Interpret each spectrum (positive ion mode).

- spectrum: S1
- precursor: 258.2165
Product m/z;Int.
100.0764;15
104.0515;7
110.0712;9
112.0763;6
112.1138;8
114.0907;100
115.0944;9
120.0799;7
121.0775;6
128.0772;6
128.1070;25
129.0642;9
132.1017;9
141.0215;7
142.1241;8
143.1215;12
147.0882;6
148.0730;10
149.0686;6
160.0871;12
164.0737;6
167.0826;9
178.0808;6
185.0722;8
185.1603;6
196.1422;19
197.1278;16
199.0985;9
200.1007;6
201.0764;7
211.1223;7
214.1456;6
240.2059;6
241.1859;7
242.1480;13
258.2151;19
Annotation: Likely formula C13H27N3O2 ([M+H]+, ion C13H28N3O2+). It comes off at 33 s.
Annotated peaks: 258.2151 C13H28N3O2+ (precursor) | 240.2059 C13H26N3O+ loss of H2O | 196.1422 C10H18N3O+ loss of C3H10O | 132.1017 C6H14NO2+ | 129.0642 C5H9N2O2+ | 128.1070 C7H14NO+ | 120.0799 C8H10N+ | 114.0907 C6H12NO+ | 110.0712 C5H8N3+

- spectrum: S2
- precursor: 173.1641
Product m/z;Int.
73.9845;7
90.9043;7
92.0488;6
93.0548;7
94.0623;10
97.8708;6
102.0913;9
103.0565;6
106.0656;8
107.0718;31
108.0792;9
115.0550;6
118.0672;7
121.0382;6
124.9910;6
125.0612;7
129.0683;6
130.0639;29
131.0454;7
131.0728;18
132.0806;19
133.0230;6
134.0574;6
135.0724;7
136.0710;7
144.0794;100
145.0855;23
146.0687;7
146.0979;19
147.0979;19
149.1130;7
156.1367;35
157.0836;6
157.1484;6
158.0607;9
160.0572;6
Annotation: Losses from the precursor: NH3 to 156.1367. By mass alone: 102.0913 C5H12NO+. It comes off at 42 s.

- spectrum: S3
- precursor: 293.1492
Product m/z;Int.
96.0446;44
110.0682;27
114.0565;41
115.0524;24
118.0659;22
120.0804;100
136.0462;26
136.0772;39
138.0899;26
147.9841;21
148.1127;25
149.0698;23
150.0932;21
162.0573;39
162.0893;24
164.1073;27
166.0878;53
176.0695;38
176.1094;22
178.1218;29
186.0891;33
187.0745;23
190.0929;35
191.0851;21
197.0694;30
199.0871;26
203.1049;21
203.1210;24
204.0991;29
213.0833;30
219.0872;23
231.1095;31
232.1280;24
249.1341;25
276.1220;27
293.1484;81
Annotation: Ion formula probably C15H21N2O4+. It comes off at 54 s.

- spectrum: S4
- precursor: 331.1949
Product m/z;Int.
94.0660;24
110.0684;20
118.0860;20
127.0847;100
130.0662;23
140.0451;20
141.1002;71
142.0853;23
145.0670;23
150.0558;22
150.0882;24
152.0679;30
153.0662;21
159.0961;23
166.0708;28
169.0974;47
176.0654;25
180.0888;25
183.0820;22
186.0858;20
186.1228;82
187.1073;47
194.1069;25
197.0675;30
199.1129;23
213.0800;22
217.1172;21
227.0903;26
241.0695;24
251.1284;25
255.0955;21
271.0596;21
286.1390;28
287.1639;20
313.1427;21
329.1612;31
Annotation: By mass alone: 118.0860 C5H12NO2+. It comes off at 54 s.

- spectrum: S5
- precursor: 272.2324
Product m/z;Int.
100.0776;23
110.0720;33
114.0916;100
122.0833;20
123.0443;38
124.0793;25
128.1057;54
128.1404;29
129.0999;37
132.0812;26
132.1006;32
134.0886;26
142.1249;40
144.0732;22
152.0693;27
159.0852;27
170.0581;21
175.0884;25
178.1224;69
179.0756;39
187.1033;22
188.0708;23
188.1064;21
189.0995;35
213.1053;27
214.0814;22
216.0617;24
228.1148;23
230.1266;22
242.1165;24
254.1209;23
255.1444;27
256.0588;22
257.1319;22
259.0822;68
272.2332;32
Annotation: By mass alone: 114.0916 C6H12NO+. It comes off at 57 s.

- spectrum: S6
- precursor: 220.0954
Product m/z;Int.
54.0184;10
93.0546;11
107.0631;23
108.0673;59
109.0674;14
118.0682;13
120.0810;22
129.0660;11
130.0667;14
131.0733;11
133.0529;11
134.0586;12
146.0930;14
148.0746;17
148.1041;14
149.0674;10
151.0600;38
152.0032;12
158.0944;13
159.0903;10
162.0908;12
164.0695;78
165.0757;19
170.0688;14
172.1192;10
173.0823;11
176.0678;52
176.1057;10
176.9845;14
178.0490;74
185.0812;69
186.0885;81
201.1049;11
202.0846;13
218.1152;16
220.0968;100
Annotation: Ion formula probably C12H14NO3+. Some main peaks are unassigned, so the spectrum may be mixed. It comes off at 65 s.

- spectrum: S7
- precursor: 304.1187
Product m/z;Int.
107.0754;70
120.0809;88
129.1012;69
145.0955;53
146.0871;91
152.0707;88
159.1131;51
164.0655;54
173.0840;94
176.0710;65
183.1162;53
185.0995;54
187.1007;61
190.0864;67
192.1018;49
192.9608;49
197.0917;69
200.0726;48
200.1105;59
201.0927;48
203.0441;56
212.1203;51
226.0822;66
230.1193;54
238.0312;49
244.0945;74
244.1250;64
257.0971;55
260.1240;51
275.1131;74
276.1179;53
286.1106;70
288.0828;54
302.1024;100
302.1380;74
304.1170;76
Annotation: Ion formula probably C16H18NO5+. It comes off at 71 s.

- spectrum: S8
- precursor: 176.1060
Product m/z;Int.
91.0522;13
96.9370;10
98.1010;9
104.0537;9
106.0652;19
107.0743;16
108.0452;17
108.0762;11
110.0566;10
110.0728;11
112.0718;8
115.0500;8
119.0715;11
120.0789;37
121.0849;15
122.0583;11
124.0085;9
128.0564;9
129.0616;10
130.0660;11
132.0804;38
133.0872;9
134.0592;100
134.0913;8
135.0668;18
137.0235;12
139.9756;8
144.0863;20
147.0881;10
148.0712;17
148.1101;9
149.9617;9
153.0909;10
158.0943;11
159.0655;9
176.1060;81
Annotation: Likely formula C11H13NO ([M+H]+, ion C11H14NO+). It comes off at 73 s.
Annotated peaks: 176.1060 C11H14NO+ (precursor) | 135.0668 C8H9NO+• | 134.0592 C8H8NO+ loss of C3H6 | 132.0804 C9H10N+ loss of C2H4O | 122.0583 C7H8NO+ loss of C4H6 | 119.0715 C8H9N+• | 106.0652 C7H8N+ loss of C4H6O

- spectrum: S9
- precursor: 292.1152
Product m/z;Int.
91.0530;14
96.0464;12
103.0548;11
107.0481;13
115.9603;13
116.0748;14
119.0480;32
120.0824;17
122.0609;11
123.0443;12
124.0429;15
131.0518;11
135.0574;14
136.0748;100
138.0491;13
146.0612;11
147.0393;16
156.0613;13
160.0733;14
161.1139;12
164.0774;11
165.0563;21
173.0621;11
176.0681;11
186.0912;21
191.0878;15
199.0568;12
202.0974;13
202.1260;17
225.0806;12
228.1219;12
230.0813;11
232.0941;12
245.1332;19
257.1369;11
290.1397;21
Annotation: Losses from the precursor: C2H4O2 to 232.0941, C5H8O4 to 160.0733. By mass alone: 123.0443 C7H7O2+, 103.0548 C8H7+. It comes off at 93 s.

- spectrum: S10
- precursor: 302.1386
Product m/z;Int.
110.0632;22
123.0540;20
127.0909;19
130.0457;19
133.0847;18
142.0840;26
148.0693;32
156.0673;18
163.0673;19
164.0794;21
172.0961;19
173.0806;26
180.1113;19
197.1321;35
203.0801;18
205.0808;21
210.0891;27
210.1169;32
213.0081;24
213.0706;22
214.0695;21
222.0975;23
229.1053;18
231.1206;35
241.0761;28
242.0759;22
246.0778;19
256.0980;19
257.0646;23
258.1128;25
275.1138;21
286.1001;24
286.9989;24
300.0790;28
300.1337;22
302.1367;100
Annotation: Composition C17H20NO4+; not identified further. This scan alone may not settle the call. Some main peaks are unassigned, so the spectrum may be mixed. It comes off at 104 s.

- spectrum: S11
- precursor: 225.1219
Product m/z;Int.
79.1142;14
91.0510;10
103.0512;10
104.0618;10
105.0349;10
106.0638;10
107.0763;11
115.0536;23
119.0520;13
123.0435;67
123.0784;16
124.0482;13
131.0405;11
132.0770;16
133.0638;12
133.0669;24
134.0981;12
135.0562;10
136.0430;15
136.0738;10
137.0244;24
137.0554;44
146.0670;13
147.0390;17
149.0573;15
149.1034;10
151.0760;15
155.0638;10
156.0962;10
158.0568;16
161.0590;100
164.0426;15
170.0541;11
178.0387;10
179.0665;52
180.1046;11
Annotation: No confident match or formula. It comes off at 107 s.

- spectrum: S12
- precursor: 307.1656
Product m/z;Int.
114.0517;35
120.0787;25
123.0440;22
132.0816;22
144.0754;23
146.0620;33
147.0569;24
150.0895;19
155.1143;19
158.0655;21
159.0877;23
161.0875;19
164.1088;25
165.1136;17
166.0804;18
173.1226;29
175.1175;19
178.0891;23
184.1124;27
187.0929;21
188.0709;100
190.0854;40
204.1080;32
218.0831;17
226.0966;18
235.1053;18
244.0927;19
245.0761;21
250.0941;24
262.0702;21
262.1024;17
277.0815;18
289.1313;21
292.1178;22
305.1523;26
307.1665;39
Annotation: By mass alone: 123.0440 C7H7O2+. It comes off at 116 s.

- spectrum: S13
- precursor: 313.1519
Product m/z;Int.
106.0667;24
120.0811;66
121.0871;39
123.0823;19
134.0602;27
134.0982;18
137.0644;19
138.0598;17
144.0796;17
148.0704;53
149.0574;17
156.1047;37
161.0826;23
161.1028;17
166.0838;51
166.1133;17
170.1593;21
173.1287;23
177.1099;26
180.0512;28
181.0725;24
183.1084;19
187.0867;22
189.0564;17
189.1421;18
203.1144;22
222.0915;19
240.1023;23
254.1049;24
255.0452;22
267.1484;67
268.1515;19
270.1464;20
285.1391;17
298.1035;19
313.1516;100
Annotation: Losses from the precursor: HNCO to 270.1464. By mass alone: 144.0796 C10H10N+, 120.0811 C8H10N+. It comes off at 121 s.

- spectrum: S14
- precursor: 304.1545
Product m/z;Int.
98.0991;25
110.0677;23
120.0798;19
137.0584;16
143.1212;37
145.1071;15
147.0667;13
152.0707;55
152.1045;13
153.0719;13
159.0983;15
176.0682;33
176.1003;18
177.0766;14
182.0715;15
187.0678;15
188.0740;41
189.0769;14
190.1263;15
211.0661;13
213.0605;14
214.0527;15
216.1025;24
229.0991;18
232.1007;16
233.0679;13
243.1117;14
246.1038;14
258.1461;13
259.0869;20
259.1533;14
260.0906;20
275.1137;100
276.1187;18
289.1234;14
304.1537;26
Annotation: Ion formula probably C17H22NO4+. Some main peaks are unassigned, so the spectrum may be mixed. It comes off at 142 s.

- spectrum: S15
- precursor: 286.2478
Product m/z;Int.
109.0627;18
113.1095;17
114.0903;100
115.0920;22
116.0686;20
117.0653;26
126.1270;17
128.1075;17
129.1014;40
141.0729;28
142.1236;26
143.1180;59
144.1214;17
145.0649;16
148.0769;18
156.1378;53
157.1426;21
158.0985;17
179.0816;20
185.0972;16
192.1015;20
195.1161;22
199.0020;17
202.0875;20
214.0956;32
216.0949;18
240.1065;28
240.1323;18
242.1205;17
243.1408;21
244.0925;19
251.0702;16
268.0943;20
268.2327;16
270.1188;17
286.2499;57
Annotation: By mass alone: 143.1180 C7H15N2O+, 126.1270 C8H16N+. It comes off at 148 s.

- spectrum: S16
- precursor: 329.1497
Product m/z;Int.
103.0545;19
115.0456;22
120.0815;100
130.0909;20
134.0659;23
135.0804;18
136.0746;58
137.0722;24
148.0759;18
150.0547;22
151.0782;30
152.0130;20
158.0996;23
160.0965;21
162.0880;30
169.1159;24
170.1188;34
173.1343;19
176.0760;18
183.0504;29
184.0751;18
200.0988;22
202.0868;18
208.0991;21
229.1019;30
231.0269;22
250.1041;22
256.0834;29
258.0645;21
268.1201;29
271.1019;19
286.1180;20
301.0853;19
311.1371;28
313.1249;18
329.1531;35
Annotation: Likely formula C18H20N2O4 ([M+H]+, ion C18H21N2O4+). It comes off at 152 s.

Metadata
Organisms in the study include: Homo sapiens, Rattus norvegicus
Instrument: maXis
Preparation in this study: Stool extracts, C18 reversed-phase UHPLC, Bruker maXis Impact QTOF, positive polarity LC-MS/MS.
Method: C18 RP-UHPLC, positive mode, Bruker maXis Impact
Material: stool
Data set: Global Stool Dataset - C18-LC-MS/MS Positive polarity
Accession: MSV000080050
